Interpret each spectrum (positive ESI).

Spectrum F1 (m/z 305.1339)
peaks = {305.134: (1.000, "C12H21N2O7+ (precursor)"), 273.108: (0.711, "C11H17N2O6+ (loss of CH4O)"), 162.113: (0.212, "C7H16NO3+"), 255.098: (0.073, "C11H15N2O5+ (loss of CH6O2)"), 287.123: (0.060, "C12H19N2O6+ (loss of H2O)"), 165.066: (0.037, "C8H9N2O2+"), 237.087: (0.033, "C11H13N2O4+ (loss of CH8O3)"), 195.076: 0.028, 227.103: 0.025, 243.098: 0.019, 209.092: 0.016, 269.113: 0.015}
Assignment: Ion formula probably C12H21N2O7+. (p = 0.59). RT = 0.5 min.
Structure candidates for C12H20N2O7 [M+H]+, most likely first: Deoxyfructosazine, OCC(O)C(O)Cc1cnc(C(O)C(O)C(O)CO)cn1, p=0.09 | COC1=C(NCCO)C(O)C(O)(CO)CC1=NCC(=O)O (in silico), p=0.07 | OCC(O)C(O)Cc1cncc(C(O)C(O)C(O)CO)n1, p=0.05 | none of these, p=0.79

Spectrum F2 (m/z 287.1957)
peaks = {144.102: (1.000, "C7H14NO2+"), 255.098: 0.155, 166.963: 0.061, 104.107: (0.048, "C5H14NO+"), 287.194: (0.040, "C14H27N2O4+ (precursor)"), 269.113: 0.039, 209.057: 0.039, 118.086: 0.037, 184.064: 0.030, 195.041: 0.029, 227.066: 0.028, 213.050: 0.025, 255.061: 0.025, 237.086: 0.022, 269.077: 0.022}
Assignment: Ion formula probably C14H27N2O4+. A better scan would help confirm this. (p = 0.84). RT = 0.6 min

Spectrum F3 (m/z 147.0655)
peaks = {147.065: (1.000, "C6H11O4+ (precursor)"), 84.045: 0.798, 130.050: 0.708, 83.049: (0.645, "C5H7O+ (loss of CH2O2 + H2O)"), 85.029: (0.624, "C4H5O2+ (loss of C2H6O2)"), 128.951: 0.455, 111.044: (0.342, "C6H7O2+ (loss of 2 H2O)"), 103.039: (0.290, "C4H7O3+ (loss of C2H4O)"), 87.044: (0.286, "C4H7O2+ (loss of C2H4O2)"), 129.055: (0.201, "C6H9O3+ (loss of H2O)"), 99.044: (0.163, "C5H7O2+ (loss of CH4O2)"), 101.071: 0.135, 81.034: (0.128, "C5H5O+ (loss of CH6O3)"), 88.039: 0.126, 101.060: (0.116, "C5H9O2+ (loss of CH2O2)"), 88.048: 0.105, 129.074: 0.082, 88.968: 0.051, 86.060: 0.048, 102.063: 0.045, 129.018: 0.043, 83.026: 0.043, 102.055: 0.039, 93.085: 0.032, 75.045: 0.027, 116.012: 0.022}
Assignment: The ion is C6H11O4+. (p = 1.00). RT = 0.6 min

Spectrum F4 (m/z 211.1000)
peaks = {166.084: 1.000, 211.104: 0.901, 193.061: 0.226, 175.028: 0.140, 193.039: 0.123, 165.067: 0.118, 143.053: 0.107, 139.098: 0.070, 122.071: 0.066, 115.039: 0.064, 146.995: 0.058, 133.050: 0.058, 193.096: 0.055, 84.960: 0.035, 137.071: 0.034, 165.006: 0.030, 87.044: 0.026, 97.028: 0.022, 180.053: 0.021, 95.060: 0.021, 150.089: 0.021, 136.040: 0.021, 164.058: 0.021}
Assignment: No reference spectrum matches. No formula scored well. By mass alone: 122.071 C6H8N3+. RT = 0.6 min

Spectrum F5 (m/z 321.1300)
peaks = {204.123: (1.000, "C9H18NO4+"), 321.128: (0.715, "C12H21N2O8+ (precursor)"), 289.104: (0.391, "C11H17N2O7+ (loss of CH4O)"), 303.118: (0.291, "C12H19N2O7+ (loss of H2O)"), 85.029: (0.239, "C4H5O2+"), 271.094: (0.239, "C11H15N2O6+ (loss of CH6O2)"), 126.055: (0.235, "C6H8NO2+"), 292.963: 0.149, 285.108: (0.140, "C12H17N2O6+ (loss of 2 H2O)"), 86.097: (0.120, "C5H12N+"), 238.915: 0.074, 112.039: (0.070, "C5H6NO2+"), 183.077: (0.069, "C8H11N2O3+"), 145.050: (0.061, "C6H9O4+"), 130.050: (0.056, "C5H8NO3+"), 207.077: (0.054, "C10H11N2O3+"), 144.065: (0.053, "C6H10NO3+"), 165.043: 0.044, 253.083: (0.042, "C11H13N2O5+ (loss of CH8O3)"), 229.081: 0.042, 211.071: (0.041, "C9H11N2O4+"), 239.069: 0.040, 267.098: 0.039, 146.045: 0.039, 132.102: 0.036, 243.099: 0.036, 144.925: 0.035, 220.907: 0.034, 160.062: 0.032, 88.039: 0.030, 84.044: 0.029}
Assignment: Ion formula probably C12H21N2O8+. (p = 0.79). RT = 0.6 min.
Structure candidates for C12H20N2O8 [M+H]+, most likely first: Fructosazine, OCC(O)C(O)C(O)c1cnc(C(O)C(O)C(O)CO)cn1, p=0.43 | none of these, p=0.57

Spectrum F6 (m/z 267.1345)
peaks = {267.134: (1.000, "C13H19N2O4+ (precursor)"), 84.081: (0.258, "C5H10N+"), 130.086: (0.193, "C6H12NO2+"), 235.071: 0.128, 96.045: (0.117, "C5H6NO+"), 126.091: (0.092, "C7H12NO+"), 172.097: (0.059, "C8H14NO3+ (loss of C5H5NO)"), 239.044: 0.055, 122.071: 0.050, 98.975: 0.028, 85.065: (0.028, "C5H9O+"), 86.096: (0.027, "C5H12N+"), 225.123: (0.026, "C11H17N2O3+ (loss of C2H2O)"), 154.087: (0.024, "C8H12NO2+"), 198.007: 0.014, 110.096: (0.014, "C7H12N+"), 116.986: 0.013, 144.066: (0.011, "C6H10NO3+"), 179.024: 0.011, 221.056: 0.011, 128.107: (0.011, "C7H14NO+"), 221.034: 0.010, 177.066: 0.008, 146.044: 0.008, 177.008: 0.008, 253.088: 0.008, 163.051: 0.008, 158.997: 0.007, 102.091: 0.007, 239.065: 0.007, 244.989: 0.006, 199.964: 0.006, 99.011: 0.005}
Assignment: Ion formula probably C13H19N2O4+. A better scan would help confirm this. (p = 0.89). RT = 0.7 min.
Structure candidates for C13H18N2O4 [M+H]+, most likely first: CC(=O)NC(CCCCn1ccc(=O)cc1)C(=O)O (in silico), p=0.10 | CC(=O)NC(CCCC[n+]1cccc(O)c1)C(=O)[O-] (in silico), p=0.03 | none of these, p=0.87

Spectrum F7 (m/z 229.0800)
peaks = {229.083: (1.000, "C9H13N2O5+ (precursor)"), 197.056: (0.899, "C8H9N2O4+ (loss of CH4O)"), 151.050: (0.367, "C7H7N2O2+ (loss of C2H6O3)"), 211.108: 0.305, 123.055: (0.241, "C6H7N2O+"), 197.092: 0.204, 179.045: (0.202, "C8H7N2O3+ (loss of CH6O2)"), 211.072: (0.152, "C9H11N2O4+ (loss of H2O)"), 137.035: (0.098, "C6H5N2O2+ (loss of C3H8O3)"), 184.064: 0.094, 165.066: (0.089, "C8H9N2O2+ (loss of CH2O2 + H2O)"), 155.045: (0.073, "C6H7N2O3+ (loss of C3H6O2)"), 183.113: 0.068, 86.060: (0.066, "C4H8NO+"), 153.067: (0.059, "C7H9N2O2+ (loss of C2H4O3)"), 139.050: (0.057, "C6H7N2O2+ (loss of C3H6O3)"), 109.040: (0.053, "C5H5N2O+"), 179.082: 0.036, 151.087: 0.034, 165.103: 0.028, 183.077: 0.027, 193.061: 0.022, 84.081: 0.021, 201.124: 0.020}
Assignment: Likely formula C9H12N2O5 ([M+H]+, ion C9H13N2O5+). (p = 0.74). RT = 0.7 min

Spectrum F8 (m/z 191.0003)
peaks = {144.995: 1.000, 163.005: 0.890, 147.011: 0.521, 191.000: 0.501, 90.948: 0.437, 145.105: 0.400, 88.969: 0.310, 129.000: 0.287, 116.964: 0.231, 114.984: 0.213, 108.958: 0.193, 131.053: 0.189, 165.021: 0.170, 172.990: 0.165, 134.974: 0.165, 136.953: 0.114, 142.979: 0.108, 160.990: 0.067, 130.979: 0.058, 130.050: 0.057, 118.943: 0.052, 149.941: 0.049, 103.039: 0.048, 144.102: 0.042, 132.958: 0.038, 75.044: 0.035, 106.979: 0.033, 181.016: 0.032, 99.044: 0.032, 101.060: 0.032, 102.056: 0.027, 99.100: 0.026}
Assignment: Probably not a sample metabolite as such: iron adduct ion, FeC5H11O4+. (p = 0.97). RT = 0.8 min

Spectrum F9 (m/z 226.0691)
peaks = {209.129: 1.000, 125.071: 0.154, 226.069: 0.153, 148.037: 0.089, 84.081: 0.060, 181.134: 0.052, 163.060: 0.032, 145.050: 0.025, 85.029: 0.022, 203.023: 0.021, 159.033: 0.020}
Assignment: The ion is C8H13NNaO5+. Another ion of the same compound would help confirm this. Much of the strong signal is not assigned to this ion. RT = 1.1 min

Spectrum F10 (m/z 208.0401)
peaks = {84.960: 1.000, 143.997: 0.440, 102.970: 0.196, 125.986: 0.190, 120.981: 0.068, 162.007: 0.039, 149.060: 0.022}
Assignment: Probably not a sample metabolite as such: calcium adduct ion, CaC7H10N3O2+. (p = 0.80). RT = 5.6 min

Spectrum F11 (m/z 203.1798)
peaks = {203.180: (1.000, "C15H23+ (precursor)"), 84.960: 0.326, 162.008: 0.276, 133.101: (0.264, "C10H13+ (loss of C5H10)"), 161.133: (0.248, "C12H17+ (loss of C3H6)"), 119.086: (0.246, "C9H11+ (loss of C6H12)"), 147.117: (0.141, "C11H15+ (loss of C4H8)"), 143.997: 0.048, 145.102: (0.040, "C11H13+ (loss of C4H10)"), 160.125: (0.034, "C12H16+•"), 102.970: 0.027}
Assignment: The ion is C15H23+. (p = 1.00). RT = 6.0 min

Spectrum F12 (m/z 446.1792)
peaks = {257.103: 1.000, 282.098: 0.732, 446.179: (0.699, "C19H24N7O6+ (precursor)"), 299.125: 0.095, 300.109: (0.093, "C14H14N5O3+")}
Assignment: Likely Tetrahydrofolic acid, Nc1nc2c(c(=O)[nH]1)NC(CNc1ccc(C(=O)NC(CCC(=O)O)C(=O)O)cc1)CN2 (C19H23N7O6, [M+H]+). Class: Carboxylic acids and derivatives. (p = 0.74). RT = 6.1 min.
Structure candidates for C19H23N7O6 [M+H]+, most likely first: Tetrahydrofolic acid, Nc1nc2c(c(=O)[nH]1)NC(CNc1ccc(C(=O)NC(CCC(=O)O)C(=O)O)cc1)CN2, p=0.74 | none of these, p=0.26

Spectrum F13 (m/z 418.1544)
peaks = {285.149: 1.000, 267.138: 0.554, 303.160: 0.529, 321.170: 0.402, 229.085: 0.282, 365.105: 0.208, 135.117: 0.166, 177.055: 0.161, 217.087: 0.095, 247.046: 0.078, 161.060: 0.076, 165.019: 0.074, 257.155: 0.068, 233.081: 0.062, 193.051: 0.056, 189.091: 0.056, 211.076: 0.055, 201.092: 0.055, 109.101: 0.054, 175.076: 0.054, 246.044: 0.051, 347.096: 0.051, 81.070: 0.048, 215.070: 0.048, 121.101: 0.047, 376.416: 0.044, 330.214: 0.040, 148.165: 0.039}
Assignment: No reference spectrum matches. No formula scored well. By mass alone: 135.117 C10H15+, 109.101 C8H13+. RT = 9.4 min

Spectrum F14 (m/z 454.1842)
peaks = {454.184: (1.000, "C23H29NNaO7+ (precursor)"), 290.099: (0.133, "C13H17NNaO5+"), 352.152: (0.108, "C19H23NNaO4+"), 368.148: (0.028, "C19H23NNaO5+ (loss of C4H6O2)"), 200.887: 0.021}
Assignment: Ion formula probably C23H29NNaO7+. (p = 0.81). RT = 12.5 min

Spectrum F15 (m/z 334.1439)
peaks = {334.144: (1.000, "C21H20NO3+ (precursor)"), 306.149: (0.418, "C20H20NO2+ (loss of CO)"), 288.138: (0.242, "C20H18NO+ (loss of CH2O2)"), 263.107: (0.129, "C18H15O2+ (loss of C3H5NO)"), 226.100: (0.116, "C15H14O2+•"), 245.132: (0.088, "C19H17+ (loss of C2H3NO3)"), 316.132: (0.078, "C21H18NO2+ (loss of H2O)"), 332.254: 0.073, 278.154: (0.064, "C19H20NO+ (loss of C2O2)"), 91.041: 0.054}
Assignment: Ion formula probably C21H20NO3+. (p = 0.89). RT = 13.5 min

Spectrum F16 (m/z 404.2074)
peaks = {255.138: (1.000, "C17H19O2+"), 283.133: (0.638, "C18H19O3+"), 213.127: (0.401, "C15H17O+"), 241.123: (0.266, "C16H17O2+"), 140.071: (0.137, "C7H10NO2+"), 237.128: (0.119, "C17H17O+"), 202.099: (0.116, "C13H14O2+•"), 265.123: 0.104, 209.133: (0.100, "C16H17+"), 255.164: 0.094, 227.106: (0.085, "C15H15O2+"), 131.086: (0.076, "C10H11+"), 133.102: (0.075, "C10H13+"), 175.076: (0.073, "C11H11O2+"), 315.159: (0.072, "C19H23O4+ (loss of C3H7NO2)"), 90.055: (0.070, "C3H8NO2+"), 240.114: 0.069, 223.111: (0.069, "C16H15O+"), 159.081: (0.065, "C11H11O+"), 402.411: 0.065, 213.091: (0.064, "C14H13O2+"), 171.116: 0.064, 195.118: (0.064, "C15H15+"), 91.974: 0.062, 105.070: (0.061, "C8H9+"), 227.144: (0.056, "C16H19O+"), 151.076: (0.054, "C9H11O2+"), 95.942: 0.051, 101.080: 0.045}
Assignment: Likely formula C22H29NO6 ([M+H]+, ion C22H30NO6+). (p = 0.83). RT = 13.9 min

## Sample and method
Source: Fusarium culmorum
Instrument: Q-Exactive
Study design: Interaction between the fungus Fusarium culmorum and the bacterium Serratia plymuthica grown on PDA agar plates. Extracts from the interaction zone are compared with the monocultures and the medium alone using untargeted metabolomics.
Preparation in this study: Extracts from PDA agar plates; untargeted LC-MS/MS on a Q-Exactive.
Treatment: monoculture
Medium: PDA agar
Project: Fusarium - Serratia Interaction
